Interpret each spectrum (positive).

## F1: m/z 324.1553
86.097 (6, C5H12N+), 113.071 (5, C5H9N2O+), 120.080 (100, C8H10N+), 121.083 (5), 131.080 (7), 149.060 (4, C9H9O2+), 159.077 (7), 166.085 (69, C9H12NO2+), 167.085 (7, C13H11+), 172.074 (6), 189.102 (5, C11H13N2O+), 207.110 (13), 253.117 (11, C12H17N2O4+ (loss of C3H5NO))
Call: Likely Ala-Ser-Phe, CC(N)C(=O)NC(CO)C(=O)NC(Cc1ccccc1)C(=O)O or a close isomer (C15H21N3O5, [M+H]+). Class: Polypeptides. Eluted at 82 s.
Chance of each structure for C15H21N3O5 [M+H]+: Ala-Ser-Phe, CC(N)C(=O)NC(CO)C(=O)NC(Cc1ccccc1)C(=O)O: 0.74; something else: 0.26

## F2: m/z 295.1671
84.045 (23), 84.081 (12, C5H10N+), 86.096 (29, C5H12N+), 102.055 (7, C4H8NO2+), 120.080 (100, C8H10N+), 121.083 (6), 129.101 (7, C6H13N2O+), 136.061 (66), 165.053 (7, C9H9O3+), 166.085 (26, C9H12NO2+), 186.090 (6, C12H12NO+), 231.111 (8, C13H15N2O2+ (loss of C2H8O2))
Call: [M+H]+ of C15H22N2O4; a weak lead is H-Leu-Tyr-OH, CC(C)CC(N)C(=O)NC(Cc1ccc(O)cc1)C(=O)O or something close to it. This scan alone may not settle the call. Eluted at 67 s.
Chance of each structure for C15H22N2O4 [M+H]+: H-Leu-Tyr-OH, CC(C)CC(N)C(=O)NC(Cc1ccc(O)cc1)C(=O)O: 0.36; Ile-Tyr, CCC(C)C(N)C(=O)NC(Cc1ccc(O)cc1)C(=O)O: 0.06; something else: 0.58

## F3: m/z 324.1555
84.044 (7, C4H6NO+), 120.080 (77, C8H10N+), 121.086 (9), 131.080 (14, C5H11N2O2+), 144.080 (6, C10H10N+), 149.059 (8, C9H9O2+), 159.076 (6, C6H11N2O3+), 166.086 (100, C9H12NO2+), 167.090 (11), 172.072 (5, C6H10N3O3+), 175.119 (5), 207.110 (14), 253.118 (12, C12H17N2O4+ (loss of C3H5NO))
Call: Likely Ala-Ser-Phe, CC(N)C(=O)NC(CO)C(=O)NC(Cc1ccccc1)C(=O)O or a close isomer (C15H21N3O5, [M+H]+). Class: Polypeptides. Eluted at 80 s.
Chance of each structure for C15H21N3O5 [M+H]+: Ala-Ser-Phe, CC(N)C(=O)NC(CO)C(=O)NC(Cc1ccccc1)C(=O)O: 0.77; something else: 0.23

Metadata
Organism or sample type: Mus musculus
Instrument: impact
Method: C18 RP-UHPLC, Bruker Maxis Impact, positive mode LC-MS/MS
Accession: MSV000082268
